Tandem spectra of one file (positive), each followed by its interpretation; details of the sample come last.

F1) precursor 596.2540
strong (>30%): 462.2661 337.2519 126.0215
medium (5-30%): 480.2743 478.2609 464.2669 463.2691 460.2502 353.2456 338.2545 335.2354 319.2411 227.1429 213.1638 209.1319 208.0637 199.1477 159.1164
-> Tentatively 3-Sulfocholyltaurine, CC(CCC(=O)NCCS(=O)(=O)O)C1CCC2C3C(O)CC4CC(OS(=O)(=O)O)CCC4(C)C3CC(O)C12C or a related isomer (C26H45NO10S2, [M+H]+). Likely class: Steroids and steroid derivatives. tR 2.1 min.
Peak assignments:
  m/z 126.0215 C2H8NO3S+
  m/z 159.1164 C12H15+
  m/z 199.1477 C15H19+
  m/z 208.0637 C7H14NO4S+
  m/z 209.1319 C16H17+
  m/z 213.1638 C16H21+
  m/z 227.1429 C16H19O+
  m/z 319.2411 C24H31+
  m/z 335.2354 C24H31O+
  m/z 337.2519 C24H33O+
  m/z 353.2456 C24H33O2+
  m/z 460.2502 C22H38NO9+
  m/z 462.2661 C22H40NO9+
  m/z 464.2669 C22H42NO7S+
  m/z 478.2609 C22H40NO10+
Ranked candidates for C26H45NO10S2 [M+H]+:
  3-Sulfocholyltaurine, CC(CCC(=O)NCCS(=O)(=O)O)C1CCC2C3C(O)CC4CC(OS(=O)(=O)O)CCC4(C)C3CC(O)C12C (0.40)
  CC(CCC(=O)NCCS(=O)(=O)O)C1CCC2C3C(OS(=O)(=O)O)CC4CC(O)CCC4(C)C3CC(O)C12C (0.13)
  CC(CCC(=O)NCCS(=O)(=O)O)C1CCC2C3C(OS(=O)(=O)O)C(O)C4CC(O)CCC4(C)C3CCC12C (0.06)
  not listed (0.41)

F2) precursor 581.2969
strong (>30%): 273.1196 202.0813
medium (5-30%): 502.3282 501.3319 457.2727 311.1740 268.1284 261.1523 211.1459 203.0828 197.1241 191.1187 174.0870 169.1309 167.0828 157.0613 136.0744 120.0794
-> Unknown. tR 1.8 min.

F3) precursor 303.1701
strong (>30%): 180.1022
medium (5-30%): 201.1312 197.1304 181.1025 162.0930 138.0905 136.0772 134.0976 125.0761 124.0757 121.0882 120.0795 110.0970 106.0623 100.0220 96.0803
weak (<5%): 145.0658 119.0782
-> Ion formula probably C17H23N2O3+. tR 2.0 min.

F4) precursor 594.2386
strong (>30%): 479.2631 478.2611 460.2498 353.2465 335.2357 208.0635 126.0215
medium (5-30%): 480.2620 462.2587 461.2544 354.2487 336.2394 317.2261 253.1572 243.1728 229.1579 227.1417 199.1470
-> C26H44NO10S2+; most likely C26H43NO10S2 as [M+H]+. No structure assigned. Likely class: Steroids and steroid derivatives. tR 2.0 min.
Peak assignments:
  m/z 126.0215 C2H8NO3S+
  m/z 199.1470 C15H19+
  m/z 208.0635 C7H14NO4S+
  m/z 227.1417 C16H19O+
  m/z 229.1579 C16H21O+
  m/z 243.1728 C17H23O+
  m/z 253.1572 C18H21O+
  m/z 317.2261 C24H29+
  m/z 335.2357 C24H31O+
  m/z 353.2465 C24H33O2+
  m/z 478.2611 C22H40NO10+
  m/z 480.2620 C22H42NO8S+
Ranked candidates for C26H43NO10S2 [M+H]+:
  CC(CCC(=O)NCCS(=O)(=O)O)C1CCC2C3C(=O)CC4CC(OS(=O)(=O)O)CCC4(C)C3CC(O)C12C (in silico) (0.04)
  CC(CCC(=O)NCCS(=O)(=O)O)C1CCC2C3C(OS(=O)(=O)O)CC4CC(=O)CCC4(C)C3CC(O)C12C (in silico) (0.03)
  CC(CCC(=O)NCCS(=O)(=O)O)C1CCC2C3C(O)CC4CC(=O)CCC4(C)C3CC(OS(=O)(=O)O)C12C (in silico) (0.03)
  not listed (0.90)

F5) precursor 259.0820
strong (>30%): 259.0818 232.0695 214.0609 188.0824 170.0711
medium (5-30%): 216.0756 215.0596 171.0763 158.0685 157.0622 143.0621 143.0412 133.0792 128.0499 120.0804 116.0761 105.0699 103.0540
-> Composition C12H11N4O3+; not identified further. A better scan would help confirm this. tR 1.9 min.

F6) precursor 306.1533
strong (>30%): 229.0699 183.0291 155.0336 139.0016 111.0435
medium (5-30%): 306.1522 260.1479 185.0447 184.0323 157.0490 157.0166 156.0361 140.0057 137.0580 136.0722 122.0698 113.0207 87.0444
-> Ion formula probably C13H24NO7+. tR 0.7 min.
Peak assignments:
  m/z 87.0444 C4H7O2+
  m/z 111.0435 C6H7O2+
  m/z 155.0336 C7H7O4+
  m/z 157.0490 C7H9O4+
  m/z 229.0699 C10H13O6+ loss of C3H11NO
  m/z 260.1479 C12H22NO5+ loss of CH2O2
  m/z 306.1522 precursor

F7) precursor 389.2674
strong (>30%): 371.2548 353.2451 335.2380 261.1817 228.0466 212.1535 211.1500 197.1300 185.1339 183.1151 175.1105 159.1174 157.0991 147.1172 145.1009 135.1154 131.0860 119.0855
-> Composition C24H37O4+; not identified further. Likely class: Steroids and steroid derivatives. A better scan would help confirm this. tR 2.3 min.
Peak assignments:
  m/z 119.0855 C9H11+
  m/z 131.0860 C10H11+
  m/z 135.1154 C10H15+
  m/z 145.1009 C11H13+
  m/z 147.1172 C11H15+
  m/z 175.1105 C12H15O+
  m/z 183.1151 C14H15+
  m/z 353.2451 C24H33O2+ loss of 2 H2O
  m/z 371.2548 C24H35O3+ loss of H2O

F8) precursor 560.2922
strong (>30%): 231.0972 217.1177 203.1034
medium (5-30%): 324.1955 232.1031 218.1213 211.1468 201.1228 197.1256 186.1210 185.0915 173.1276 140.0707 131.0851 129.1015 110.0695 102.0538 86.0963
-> C24H42N5O10+; most likely C24H41N5O10 as [M+H]+. No structure assigned. Likely class: Polypeptides. A better scan would help confirm this. tR 1.8 min.
Peak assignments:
  m/z 86.0963 C5H12N+
  m/z 102.0538 C4H8NO2+
  m/z 129.1015 C6H13N2O+
  m/z 131.0851 C10H11+
  m/z 140.0707 C7H10NO2+
  m/z 173.1276 C8H17N2O2+
  m/z 185.0915 C8H13N2O3+
  m/z 197.1256 C8H15N5O+•
  m/z 201.1228 C9H17N2O3+
  m/z 211.1468 C16H19+
  m/z 217.1177 C9H17N2O4+
  m/z 231.0972 C9H15N2O5+
  m/z 324.1955 C21H26NO2+
Ranked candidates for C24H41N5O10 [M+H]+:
  CCC(C)C(NC(=O)C(CCC(=O)O)NC(=O)C(N)C(C)O)C(=O)N1CCCC1C(=O)NC(C(=O)O)C(C)O (in silico) (0.11)
  CC(C)CC(NC(=O)C(CCC(=O)O)NC(=O)C(N)C(C)O)C(=O)N1CCCC1C(=O)NC(C(=O)O)C(C)O (in silico) (0.07)
  not listed (0.82)

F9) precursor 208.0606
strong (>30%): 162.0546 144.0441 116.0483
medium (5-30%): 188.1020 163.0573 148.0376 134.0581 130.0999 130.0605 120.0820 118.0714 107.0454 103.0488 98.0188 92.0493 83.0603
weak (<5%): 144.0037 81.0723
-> Composition C10H10NO4+; not identified further. A better scan would help confirm this. tR 1.7 min.
Peak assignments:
  m/z 92.0493 C6H6N+
  m/z 116.0483 C8H6N+ loss of C2H4O4
  m/z 144.0441 C9H6NO+ loss of CH2O2 + H2O
  m/z 162.0546 C9H8NO2+ loss of CH2O2
Ranked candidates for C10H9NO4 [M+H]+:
  JS-1, O=C(O)C1Cc2cc(O)c(O)cc2C=N1 (0.07)
  2-methyl-5,6-dioxo-1,3-dihydroindole-2-carboxylic acid, CC1(C(=O)O)CC2=CC(=O)C(=O)C=C2N1 (0.03)
  not listed (0.90)

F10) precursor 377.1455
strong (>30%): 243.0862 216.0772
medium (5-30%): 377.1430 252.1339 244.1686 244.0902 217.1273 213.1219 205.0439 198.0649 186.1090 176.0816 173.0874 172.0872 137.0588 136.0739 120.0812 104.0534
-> Tentatively Riboflavin, Cc1cc2nc3c(=O)[nH]c(=O)nc-3n(CC(O)C(O)C(O)CO)c2cc1C (C17H20N4O6, [M+H]+). Likely class: Pteridines and derivatives. tR 1.9 min.
Peak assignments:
  m/z 120.0812 C8H10N+
  m/z 137.0588 C8H9O2+
  m/z 176.0816 C9H10N3O+
  m/z 198.0649 C11H8N3O+
  m/z 205.0439 C6H9N2O6+
  m/z 213.1219 C10H17N2O3+
  m/z 216.0772 C13H12O3+•
  m/z 252.1339 C12H18N3O3+
  m/z 377.1430 precursor
Ranked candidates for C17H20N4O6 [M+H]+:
  Riboflavin, Cc1cc2nc3c(=O)[nH]c(=O)nc-3n(CC(O)C(O)C(O)CO)c2cc1C (0.58)
  Cc1ccc2c(nc3c(=O)[nH]c(=O)nc-3n2CC(O)C(O)C(O)CO)c1C (0.08)
  not listed (0.34)

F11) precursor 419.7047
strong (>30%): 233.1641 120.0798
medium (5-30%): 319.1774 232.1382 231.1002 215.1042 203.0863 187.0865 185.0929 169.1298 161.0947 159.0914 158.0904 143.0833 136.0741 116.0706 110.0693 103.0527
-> Fragments with one fitting formula: 159.0914 C10H11N2+, 120.0798 C8H10N+, 116.0706 C5H10NO2+. Often a marker: 159.0914 (tryptophan immonium), 120.0798 (phenylalanine immonium); isomers are possible. tR 1.7 min.

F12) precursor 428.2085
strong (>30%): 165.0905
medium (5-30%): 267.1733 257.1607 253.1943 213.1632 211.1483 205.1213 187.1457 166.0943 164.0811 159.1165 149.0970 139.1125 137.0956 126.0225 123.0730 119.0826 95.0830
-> C21H34NO6S+; most likely C21H33NO6S as [M+H]+. No structure assigned. A better scan would help confirm this. tR 2.3 min.
Peak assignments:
  m/z 137.0956 C9H13O+
  m/z 159.1165 C12H15+
  m/z 165.0905 C10H13O2+
  m/z 205.1213 C13H17O2+
  m/z 213.1632 C16H21+
  m/z 253.1943 C19H25+
  m/z 267.1733 C19H23O+

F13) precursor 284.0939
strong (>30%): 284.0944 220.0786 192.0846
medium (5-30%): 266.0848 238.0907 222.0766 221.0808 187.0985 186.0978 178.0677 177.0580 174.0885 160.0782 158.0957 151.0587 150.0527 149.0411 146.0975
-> C13H18NO4S+; most likely C13H17NO4S as [M+H]+. No structure assigned. tR 1.8 min.
Peak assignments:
  m/z 149.0411 C9H9S+
  m/z 158.0957 C11H12N+
  m/z 160.0782 C7H14NOS+
  m/z 177.0580 C7H13O3S+
  m/z 178.0677 C10H12NS+
  m/z 187.0985 C12H13NO+•
  m/z 220.0786 C12H14NOS+ loss of CH2O2 + H2O
  m/z 284.0944 precursor

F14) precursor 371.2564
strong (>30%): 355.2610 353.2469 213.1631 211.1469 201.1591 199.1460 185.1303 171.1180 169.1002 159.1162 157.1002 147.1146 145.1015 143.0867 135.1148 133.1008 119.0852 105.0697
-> Composition C24H35O3+; not identified further. Likely class: Steroids and steroid derivatives. tR 2.3 min.
Peak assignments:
  m/z 105.0697 C8H9+
  m/z 119.0852 C9H11+
  m/z 133.1008 C10H13+
  m/z 145.1015 C11H13+
  m/z 157.1002 C12H13+
  m/z 159.1162 C12H15+
  m/z 169.1002 C13H13+
  m/z 211.1469 C16H19+
  m/z 213.1631 C16H21+
  m/z 353.2469 C24H33O2+ loss of H2O

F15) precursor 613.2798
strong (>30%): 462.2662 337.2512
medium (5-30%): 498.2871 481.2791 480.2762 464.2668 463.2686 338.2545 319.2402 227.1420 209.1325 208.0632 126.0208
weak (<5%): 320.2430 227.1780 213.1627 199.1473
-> Tentatively 3-Sulfocholyltaurine, CC(CCC(=O)NCCS(=O)(=O)O)C1CCC2C3C(O)CC4CC(OS(=O)(=O)O)CCC4(C)C3CC(O)C12C or a related isomer (C26H45NO10S2, [M+NH4]+). Likely class: Steroids and steroid derivatives. tR 2.1 min.
Peak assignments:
  m/z 208.0632 C7H14NO4S+
  m/z 209.1325 C16H17+
  m/z 213.1627 C16H21+
  m/z 227.1420 C16H19O+
  m/z 462.2662 C22H40NO9+
  m/z 464.2668 C22H42NO7S+
  m/z 480.2762 C22H42NO10+
Ranked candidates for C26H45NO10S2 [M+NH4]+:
  3-Sulfocholyltaurine, CC(CCC(=O)NCCS(=O)(=O)O)C1CCC2C3C(O)CC4CC(OS(=O)(=O)O)CCC4(C)C3CC(O)C12C (0.28)
  CC(CCC(=O)NCCS(=O)(=O)O)C1CCC2C3C(OS(=O)(=O)O)CC4CC(O)CCC4(C)C3CC(O)C12C (0.14)
  CC(CCC(=O)NCCS(=O)(=O)O)C1CCC2C3C(O)CC4CC(O)CCC4(C)C3CC(OS(=O)(=O)O)C12C (in silico) (0.03)
  not listed (0.55)

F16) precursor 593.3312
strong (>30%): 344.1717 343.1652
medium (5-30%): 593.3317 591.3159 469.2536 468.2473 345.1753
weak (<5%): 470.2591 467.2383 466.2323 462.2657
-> C33H45N4O6+; most likely C33H44N4O6 as [M+H]+. No structure assigned. Likely class: Tetrapyrroles and derivatives. tR 2.2 min.
Peak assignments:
  m/z 343.1652 C19H23N2O4+
  m/z 344.1717 C19H24N2O4+•
  m/z 466.2323 C26H32N3O5+
  m/z 468.2473 C26H34N3O5+
  m/z 593.3317 precursor
Ranked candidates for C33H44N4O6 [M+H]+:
  CCC1=C(C)C(=O)NC1CC1=NC(=Cc2[nH]c(CC3NC(=O)C(CC)C3C)c(C)c2CCC(=O)O)C(CCC(=O)O)=C1C (in silico) (0.12)
  CCC=C(C)C(Cc1[nH]c(C=C2N=C(CC3NC(=O)C(C)=C3CC)C(C)=C2CCC(=O)O)c(CCC(=O)O)c1C)NC=O (0.04)
  not listed (0.84)

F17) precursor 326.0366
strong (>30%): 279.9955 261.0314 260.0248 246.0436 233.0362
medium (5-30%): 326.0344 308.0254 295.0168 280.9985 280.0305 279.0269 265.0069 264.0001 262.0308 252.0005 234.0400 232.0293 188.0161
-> [M+H]+ of C11H11N5O3S2, probably Urothion, CSc1c(C(O)CO)sc2nc3nc(N)[nH]c(=O)c3nc12. tR 1.7 min.
Peak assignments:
  m/z 246.0436 C10H8N5OS+ loss of CH4O2S
  m/z 252.0005 C8H6N5OS2+ loss of C3H6O2
  m/z 260.0248 C7H10N5O2S2+ loss of C4H2O
  m/z 261.0314 C10H7N5O2S+•
  m/z 264.0001 C9H6N5OS2+ (*c1sc2nc3nc(N)[nH]c(=O)c3nc2c1SC)
  m/z 265.0069 C9H7N5OS2+•
  m/z 279.9955 C9H6N5O2S2+ loss of C2H6O
  m/z 280.0305 C10H10N5OS2+ loss of CH2O2
  m/z 295.0168 C10H9N5O2S2+•
  m/z 308.0254 C11H10N5O2S2+ loss of H2O
  m/z 326.0344 precursor
Ranked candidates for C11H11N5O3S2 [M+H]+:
  Urothion, CSc1c(C(O)CO)sc2nc3nc(N)[nH]c(=O)c3nc12 (0.77)
  not listed (0.23)

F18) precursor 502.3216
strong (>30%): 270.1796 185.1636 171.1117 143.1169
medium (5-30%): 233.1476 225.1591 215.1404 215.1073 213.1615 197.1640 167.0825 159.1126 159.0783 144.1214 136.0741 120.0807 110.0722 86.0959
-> C23H44N5O7+; most likely C23H43N5O7 as [M+H]+. No structure assigned. tR 1.9 min.
Peak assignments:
  m/z 86.0959 C5H12N+
  m/z 120.0807 C8H10N+
  m/z 136.0741 C6H8N4+•
  m/z 143.1169 C7H15N2O+
  m/z 159.1126 C7H15N2O2+
  m/z 171.1117 C8H15N2O2+
  m/z 185.1636 C10H21N2O+
  m/z 197.1640 C11H21N2O+
  m/z 215.1404 C13H17N3+•
  m/z 225.1591 C12H21N2O2+
  m/z 270.1796 C13H24N3O3+

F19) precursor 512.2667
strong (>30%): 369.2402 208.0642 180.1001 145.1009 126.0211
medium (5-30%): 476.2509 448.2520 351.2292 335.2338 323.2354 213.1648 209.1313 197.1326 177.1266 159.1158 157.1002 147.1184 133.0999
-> C26H42NO7S+; most likely C26H41NO7S as [M+H]+. No structure assigned. Likely class: Steroids and steroid derivatives. tR 2.2 min.
Peak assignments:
  m/z 126.0211 C2H8NO3S+
  m/z 133.0999 C10H13+
  m/z 145.1009 C11H13+
  m/z 157.1002 C12H13+
  m/z 159.1158 C12H15+
  m/z 177.1266 C12H17O+
  m/z 197.1326 C15H17+
  m/z 209.1313 C16H17+
  m/z 323.2354 C23H31O+
  m/z 351.2292 C24H31O2+
  m/z 369.2402 C24H33O3+

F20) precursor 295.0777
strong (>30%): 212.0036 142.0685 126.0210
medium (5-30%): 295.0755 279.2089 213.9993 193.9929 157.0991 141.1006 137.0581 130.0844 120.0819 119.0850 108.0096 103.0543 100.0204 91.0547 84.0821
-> C10H19N2O4S2+; most likely C10H18N2O4S2 as [M+H]+. No structure assigned. A better scan would help confirm this. tR 1.9 min.
Peak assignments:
  m/z 91.0547 C7H7+
  m/z 100.0204 C4H6NS+
  m/z 103.0543 C8H7+
  m/z 119.0850 C9H11+
  m/z 126.0210 C2H8NO3S+
  m/z 142.0685 C7H12NS+
  m/z 193.9929 C5H8NO3S2+
  m/z 212.0036 C5H10NO4S2+ loss of C5H9N
  m/z 295.0755 precursor
Ranked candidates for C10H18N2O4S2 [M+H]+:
  CCC(C)C1=NC(C(=O)NCCS(=O)(=O)O)CS1 (0.34)
  not listed (0.66)

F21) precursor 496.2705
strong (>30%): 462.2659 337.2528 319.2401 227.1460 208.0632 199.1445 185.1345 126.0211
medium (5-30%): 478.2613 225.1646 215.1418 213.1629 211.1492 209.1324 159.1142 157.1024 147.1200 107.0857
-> C26H42NO6S+; most likely C26H43NO7S as [M+H-H2O]+. No structure assigned. Likely class: Steroids and steroid derivatives. tR 2.1 min.
Peak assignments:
  m/z 107.0857 C8H11+
  m/z 126.0211 C2H8NO3S+
  m/z 147.1200 C8H19S+
  m/z 185.1345 C11H21S+
  m/z 208.0632 C7H14NO4S+
  m/z 209.1324 C16H17+
  m/z 213.1629 C16H21+
  m/z 215.1418 C15H19O+
  m/z 227.1460 C13H23OS+
  m/z 319.2401 C24H31+
  m/z 337.2528 C24H33O+
  m/z 478.2613 C26H40NO5S+ loss of H2O
Ranked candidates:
  CC(CCC(=O)NCCS(=O)(=O)O)C1CCC2C3=CCC4CC(O)CCC4(C)C3=CC(O)C21C as [M+H]+ (in silico) (0.10)
  CC(CCC(=O)NCCS(=O)(=O)O)C1CCC2C3C(O)CC4CC(=O)CCC4(C)C3CC(O)C12C as [M+H-H2O]+ (0.09)
  not listed (0.81)

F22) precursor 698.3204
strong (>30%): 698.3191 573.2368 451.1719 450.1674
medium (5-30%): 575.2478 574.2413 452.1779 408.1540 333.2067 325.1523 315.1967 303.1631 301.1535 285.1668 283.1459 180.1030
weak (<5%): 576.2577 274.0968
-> C35H48N5O8S+; most likely C35H47N5O8S as [M+H]+. No structure assigned. tR 2.2 min.
Peak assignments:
  m/z 285.1668 C19H25S+
  m/z 303.1631 C16H23N4S+
  m/z 315.1967 C17H31O3S+
  m/z 450.1674 C21H28N3O6S+
  m/z 574.2413 C33H36NO8+
  m/z 575.2478 C31H35N4O7+
  m/z 698.3191 precursor
Ranked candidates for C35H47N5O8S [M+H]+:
  C=CC1=C(C)C(Cc2[nH]c(Cc3[nH]c(CC4NC(=O)C(CC)=C4C)c(C)c3CCC(=O)O)c(CCC(=O)NCCS(=O)(=O)O)c2C)NC1=O (in silico) (0.15)
  not listed (0.85)

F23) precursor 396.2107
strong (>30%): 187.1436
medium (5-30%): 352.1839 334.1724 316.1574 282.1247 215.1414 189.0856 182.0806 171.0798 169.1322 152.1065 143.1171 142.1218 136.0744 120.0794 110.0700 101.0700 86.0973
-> Ion formula probably C19H30N3O6+. A better scan would help confirm this. tR 1.8 min.
Peak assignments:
  m/z 101.0700 C4H9N2O+
  m/z 110.0700 C5H8N3+
  m/z 120.0794 C8H10N+
  m/z 136.0744 C8H10NO+
  m/z 142.1218 C8H16NO+
  m/z 143.1171 C7H15N2O+
  m/z 152.1065 C9H14NO+
  m/z 169.1322 C9H17N2O+
  m/z 171.0798 C12H11O+
  m/z 182.0806 C9H12NO3+
  m/z 187.1436 C9H19N2O2+
  m/z 189.0856 C7H13N2O4+
  m/z 215.1414 C15H19O+
  m/z 352.1839 C17H26N3O5+ loss of C2H4O
Ranked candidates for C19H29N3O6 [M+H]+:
  Thr-Ile-Tyr, CCC(C)C(NC(=O)C(N)C(C)O)C(=O)NC(Cc1ccc(O)cc1)C(=O)O (0.07)
  Thr-Leu-Tyr, CC(C)CC(NC(=O)C(N)C(C)O)C(=O)NC(Cc1ccc(O)cc1)C(=O)O (0.05)
  Leu-Thr-Tyr, CC(C)CC(N)C(=O)NC(C(=O)NC(Cc1ccc(O)cc1)C(=O)O)C(C)O (0.03)
  not listed (0.85)

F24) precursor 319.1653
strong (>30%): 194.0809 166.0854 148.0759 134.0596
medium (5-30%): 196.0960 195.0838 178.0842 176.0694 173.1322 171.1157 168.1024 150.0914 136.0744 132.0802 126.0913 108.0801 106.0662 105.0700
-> Ion formula probably C17H23N2O4+. tR 2.2 min.
Peak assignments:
  m/z 105.0700 C8H9+
  m/z 108.0801 C7H10N+
  m/z 126.0913 C7H12NO+
  m/z 132.0802 C9H10N+
  m/z 134.0596 C8H8NO+
  m/z 136.0744 C8H10NO+
  m/z 148.0759 C9H10NO+
  m/z 150.0914 C9H12NO+
  m/z 166.0854 C9H12NO2+
  m/z 171.1157 C13H15+
  m/z 173.1322 C13H17+
  m/z 176.0694 C10H10NO2+
  m/z 194.0809 C10H12NO3+
  m/z 196.0960 C10H14NO3+

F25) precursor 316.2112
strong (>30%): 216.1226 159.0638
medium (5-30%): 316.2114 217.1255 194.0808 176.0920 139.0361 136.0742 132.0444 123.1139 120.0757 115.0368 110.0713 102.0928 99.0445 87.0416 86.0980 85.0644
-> C16H30NO5+; most likely C16H29NO5 as [M+H]+. No structure assigned. tR 1.7 min.
Peak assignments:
  m/z 85.0644 C5H9O+
  m/z 99.0445 C5H7O2+
  m/z 132.0444 C8H6NO+
  m/z 136.0742 C8H10NO+
  m/z 159.0638 C7H11O4+
  m/z 176.0920 C7H14NO4+
  m/z 216.1226 C10H18NO4+
  m/z 316.2114 precursor
Ranked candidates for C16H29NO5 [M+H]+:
  COC(=O)CCC(=O)OCCN1C(C)(C)CC(O)CC1(C)C (0.20)
  C=C(CC(=O)OC)OOCCN1C(C)(C)CC(O)CC1(C)C (0.08)
  COC(=O)CCC(=O)OCCN1C(C)(C)CCC(O)C1(C)C (0.03)
  not listed (0.69)

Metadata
Organism or sample type: Mus musculus
Acquired on: impact
Material: feces
Genotype: ApoE knockout
Title: ApoE-Knockout Mice Hypoxia Antibiotics
Keywords: Fecal, Mouse, Hypoxia
Accession: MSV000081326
